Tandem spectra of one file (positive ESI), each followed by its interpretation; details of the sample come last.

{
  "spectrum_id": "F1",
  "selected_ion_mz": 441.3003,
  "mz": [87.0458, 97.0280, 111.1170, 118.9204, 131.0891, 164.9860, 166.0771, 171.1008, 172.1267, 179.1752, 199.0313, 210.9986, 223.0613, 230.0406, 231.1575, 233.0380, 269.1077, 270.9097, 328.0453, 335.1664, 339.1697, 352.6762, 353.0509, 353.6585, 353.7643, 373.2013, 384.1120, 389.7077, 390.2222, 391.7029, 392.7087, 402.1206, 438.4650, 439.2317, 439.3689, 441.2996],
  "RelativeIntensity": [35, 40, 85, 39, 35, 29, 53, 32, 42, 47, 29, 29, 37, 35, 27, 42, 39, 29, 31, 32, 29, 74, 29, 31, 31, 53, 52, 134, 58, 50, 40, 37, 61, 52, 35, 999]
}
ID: Best ion formula, uncertain: C26H42NaO4+. Another ion of the same compound would help confirm this. Retention time: 12.4 min.

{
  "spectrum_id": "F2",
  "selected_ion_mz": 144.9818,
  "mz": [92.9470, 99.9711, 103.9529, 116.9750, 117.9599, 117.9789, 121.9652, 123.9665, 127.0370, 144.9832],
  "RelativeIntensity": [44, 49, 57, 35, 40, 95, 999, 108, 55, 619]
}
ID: Likely inorganic or metal-containing ion. A better scan would help confirm this. Retention time: 12.9 min.

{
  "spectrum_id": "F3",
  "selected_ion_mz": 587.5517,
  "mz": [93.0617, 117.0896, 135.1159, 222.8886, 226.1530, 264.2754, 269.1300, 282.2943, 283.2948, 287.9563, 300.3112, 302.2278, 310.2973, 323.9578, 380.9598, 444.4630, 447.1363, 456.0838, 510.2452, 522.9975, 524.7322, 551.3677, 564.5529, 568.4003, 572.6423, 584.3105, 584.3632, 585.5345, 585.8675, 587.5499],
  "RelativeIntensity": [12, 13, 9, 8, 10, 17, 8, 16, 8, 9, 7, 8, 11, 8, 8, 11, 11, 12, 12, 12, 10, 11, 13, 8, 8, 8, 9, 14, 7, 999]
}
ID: Best ion formula, uncertain: C36H72N2NaO2+. Another ion of the same compound would help confirm this. Retention time: 13.0 min.

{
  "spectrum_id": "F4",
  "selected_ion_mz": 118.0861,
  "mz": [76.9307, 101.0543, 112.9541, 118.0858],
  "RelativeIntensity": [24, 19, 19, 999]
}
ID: The ion is C5H12NO2+. Retention time: 12.7 min.

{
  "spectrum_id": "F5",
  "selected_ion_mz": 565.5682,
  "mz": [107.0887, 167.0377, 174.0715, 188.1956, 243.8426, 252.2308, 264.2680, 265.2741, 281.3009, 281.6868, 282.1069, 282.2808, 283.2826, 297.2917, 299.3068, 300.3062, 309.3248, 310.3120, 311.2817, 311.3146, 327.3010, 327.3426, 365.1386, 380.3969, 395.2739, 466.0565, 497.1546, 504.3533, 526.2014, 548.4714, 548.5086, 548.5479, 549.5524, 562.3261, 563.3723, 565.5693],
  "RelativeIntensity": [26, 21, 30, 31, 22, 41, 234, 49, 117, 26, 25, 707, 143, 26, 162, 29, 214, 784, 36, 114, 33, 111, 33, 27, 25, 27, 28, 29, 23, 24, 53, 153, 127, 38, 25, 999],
  "annotation": ["", "", "", "", "", "C16H30NO+", "C18H34N+", "", "", "", "", "C18H36NO+", "", "", "C18H39N2O+", "", "C20H41N2+", "C20H40NO+", "", "", "C19H39N2O2+", "", "", "", "", "", "", "", "", "", "", "", "", "", "", "C36H73N2O2+ precursor"]
}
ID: Tentatively N-[2-(hexadecanoylamino)ethyl]octadecanamide, CCCCCCCCCCCCCCCCCC(=O)NCCNC(=O)CCCCCCCCCCCCCCC or a related isomer (C36H72N2O2, [M+H]+). Retention time: 13.1 min.
Chance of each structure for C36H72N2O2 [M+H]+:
  N-[2-(hexadecanoylamino)ethyl]octadecanamide, CCCCCCCCCCCCCCCCCC(=O)NCCNC(=O)CCCCCCCCCCCCCCC, p=41%
  other, p=59%

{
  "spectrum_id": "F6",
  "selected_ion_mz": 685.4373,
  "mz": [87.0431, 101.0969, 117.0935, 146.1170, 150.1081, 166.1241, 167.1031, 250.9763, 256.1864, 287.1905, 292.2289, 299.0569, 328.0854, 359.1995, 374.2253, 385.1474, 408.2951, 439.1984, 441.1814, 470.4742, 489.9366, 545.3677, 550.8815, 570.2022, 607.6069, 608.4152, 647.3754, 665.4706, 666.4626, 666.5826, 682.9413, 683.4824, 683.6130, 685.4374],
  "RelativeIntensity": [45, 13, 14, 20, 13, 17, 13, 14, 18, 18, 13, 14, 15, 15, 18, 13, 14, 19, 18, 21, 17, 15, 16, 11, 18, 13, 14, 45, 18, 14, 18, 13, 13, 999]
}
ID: Best ion formula, uncertain: C42H63NaO4P+. Another ion of the same compound would help confirm this. Retention time: 12.1 min.

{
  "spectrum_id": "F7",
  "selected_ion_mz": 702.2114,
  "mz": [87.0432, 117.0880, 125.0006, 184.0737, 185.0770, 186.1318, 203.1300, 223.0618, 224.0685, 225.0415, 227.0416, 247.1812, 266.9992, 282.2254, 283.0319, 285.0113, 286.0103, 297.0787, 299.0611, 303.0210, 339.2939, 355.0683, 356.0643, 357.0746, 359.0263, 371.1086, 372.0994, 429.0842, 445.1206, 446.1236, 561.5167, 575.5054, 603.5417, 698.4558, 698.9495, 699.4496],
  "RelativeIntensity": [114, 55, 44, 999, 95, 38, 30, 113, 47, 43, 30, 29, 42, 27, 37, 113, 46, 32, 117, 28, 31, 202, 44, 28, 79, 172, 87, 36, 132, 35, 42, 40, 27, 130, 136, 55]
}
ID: Likely siloxane background ion. Retention time: 12.2 min.

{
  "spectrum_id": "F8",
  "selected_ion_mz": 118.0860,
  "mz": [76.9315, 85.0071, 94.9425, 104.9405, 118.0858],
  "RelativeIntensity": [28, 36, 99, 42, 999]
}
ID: Best ion formula, uncertain: C5H12NO2+. A better scan would help confirm this. Retention time: 13.2 min.

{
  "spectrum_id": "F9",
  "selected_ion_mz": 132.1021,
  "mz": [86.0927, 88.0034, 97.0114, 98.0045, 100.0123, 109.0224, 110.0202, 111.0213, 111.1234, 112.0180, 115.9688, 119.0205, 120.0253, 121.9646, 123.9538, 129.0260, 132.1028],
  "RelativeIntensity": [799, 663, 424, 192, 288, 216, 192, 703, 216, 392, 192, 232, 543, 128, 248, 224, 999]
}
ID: The ion is C6H14NO2+. Some main peaks are unassigned, so the spectrum may be mixed. Retention time: 13.1 min.

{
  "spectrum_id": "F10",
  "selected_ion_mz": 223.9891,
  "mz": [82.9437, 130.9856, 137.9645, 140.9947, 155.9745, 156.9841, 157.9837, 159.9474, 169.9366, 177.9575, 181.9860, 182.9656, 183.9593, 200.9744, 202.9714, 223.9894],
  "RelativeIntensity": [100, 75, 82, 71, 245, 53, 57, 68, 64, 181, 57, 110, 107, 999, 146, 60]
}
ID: Likely inorganic or metal-containing ion. Retention time: 13.1 min.

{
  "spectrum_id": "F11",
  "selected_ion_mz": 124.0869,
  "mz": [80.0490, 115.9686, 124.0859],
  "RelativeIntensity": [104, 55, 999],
  "annotation": ["C5H6N+ (CH4N2 lost)", "", "C6H10N3+ precursor"]
}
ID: Likely formula C6H9N3 ([M+H]+, ion C6H10N3+). Retention time: 12.2 min.
Chance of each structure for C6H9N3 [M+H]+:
  benzene-1,3,5-triamine, Nc1cc(N)cc(N)c1, p=14%
  benzene-1,2,4-triamine, Nc1ccc(N)c(N)c1, p=6%
  benzene-1,2,3-triamine, Nc1cccc(N)c1N, p=4%
  other, p=76%

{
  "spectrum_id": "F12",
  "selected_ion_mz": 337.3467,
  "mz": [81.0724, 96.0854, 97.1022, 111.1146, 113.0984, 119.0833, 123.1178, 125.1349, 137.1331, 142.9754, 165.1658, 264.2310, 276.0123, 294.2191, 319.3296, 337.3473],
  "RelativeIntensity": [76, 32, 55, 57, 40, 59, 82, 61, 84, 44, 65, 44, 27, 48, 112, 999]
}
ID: Best ion formula, uncertain: C23H45O+. Retention time: 12.2 min.

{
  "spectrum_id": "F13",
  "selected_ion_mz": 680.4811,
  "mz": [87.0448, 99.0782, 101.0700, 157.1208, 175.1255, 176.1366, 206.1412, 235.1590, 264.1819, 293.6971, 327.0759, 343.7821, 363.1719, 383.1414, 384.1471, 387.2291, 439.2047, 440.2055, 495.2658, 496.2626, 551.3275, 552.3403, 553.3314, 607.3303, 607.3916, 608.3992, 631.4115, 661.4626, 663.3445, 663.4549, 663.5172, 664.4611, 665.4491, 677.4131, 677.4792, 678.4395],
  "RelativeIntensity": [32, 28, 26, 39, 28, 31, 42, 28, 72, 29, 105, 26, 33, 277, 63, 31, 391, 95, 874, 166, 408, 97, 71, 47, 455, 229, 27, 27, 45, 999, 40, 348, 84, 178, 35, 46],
  "annotation": ["", "", "", "", "", "", "", "", "", "", "C18H16O4P+", "", "", "C22H24O4P+", "", "", "C26H32O4P+", "", "C30H40O4P+", "C29H39NO4P+", "C34H48O4P+", "", "", "", "C38H56O4P+ (C4H11N lost)", "", "", "", "", "C42H64O4P+ (NH3 lost)", "", "", "", "", "", ""]
}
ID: Likely Tris(2,4-di-tert-butylphenyl)phosphate, CC(C)(C)c1ccc(OP(=O)(Oc2ccc(C(C)(C)C)cc2C(C)(C)C)Oc2ccc(C(C)(C)C)cc2C(C)(C)C)c(C(C)(C)C)c1 (C42H63O4P, [M+NH4]+). Class: Organic phosphoric acids and derivatives. Retention time: 12.3 min.
Chance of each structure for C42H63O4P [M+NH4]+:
  Tris(2,4-di-tert-butylphenyl)phosphate, CC(C)(C)c1ccc(OP(=O)(Oc2ccc(C(C)(C)C)cc2C(C)(C)C)Oc2ccc(C(C)(C)C)cc2C(C)(C)C)c(C(C)(C)C)c1, p=79%
  other, p=21%

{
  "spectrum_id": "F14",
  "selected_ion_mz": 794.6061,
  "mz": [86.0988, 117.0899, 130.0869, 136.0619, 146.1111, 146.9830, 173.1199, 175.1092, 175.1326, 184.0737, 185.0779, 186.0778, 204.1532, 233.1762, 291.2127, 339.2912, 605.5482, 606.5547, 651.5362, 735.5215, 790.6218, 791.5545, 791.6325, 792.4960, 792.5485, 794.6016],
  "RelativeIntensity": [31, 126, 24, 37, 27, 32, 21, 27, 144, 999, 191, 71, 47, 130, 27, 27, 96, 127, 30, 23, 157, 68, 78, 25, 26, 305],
  "annotation": ["", "C6H13O2+", "", "", "", "", "", "", "C9H19O3+", "C5H15NO4P+", "", "", "", "C12H25O4+", "", "", "C39H73O4+", "C35H77NO4P+", "", "", "", "", "", "", "", "C46H85NO7P+ precursor"]
}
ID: Likely formula C46H84NO7P ([M+H]+, ion C46H85NO7P+). Class: Glycerophospholipids. Retention time: 12.3 min.

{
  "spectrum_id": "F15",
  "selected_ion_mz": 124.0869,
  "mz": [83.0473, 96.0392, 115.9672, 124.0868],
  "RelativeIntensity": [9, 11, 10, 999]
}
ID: Best ion formula, uncertain: C6H10N3+. Retention time: 12.6 min.

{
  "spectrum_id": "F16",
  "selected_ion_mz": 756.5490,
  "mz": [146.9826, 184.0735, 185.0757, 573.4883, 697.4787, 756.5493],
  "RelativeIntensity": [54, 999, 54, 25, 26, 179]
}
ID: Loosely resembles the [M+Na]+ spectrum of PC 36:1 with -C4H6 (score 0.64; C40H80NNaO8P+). Retention time: 12.8 min.

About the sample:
Organism: Mus musculus
Mass spectrometer: Bruker impact HD (Q-TOF)
Preparation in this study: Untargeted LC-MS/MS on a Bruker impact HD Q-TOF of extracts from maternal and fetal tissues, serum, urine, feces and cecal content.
Material: fetal liver
Time: embryonic day 17.5
Data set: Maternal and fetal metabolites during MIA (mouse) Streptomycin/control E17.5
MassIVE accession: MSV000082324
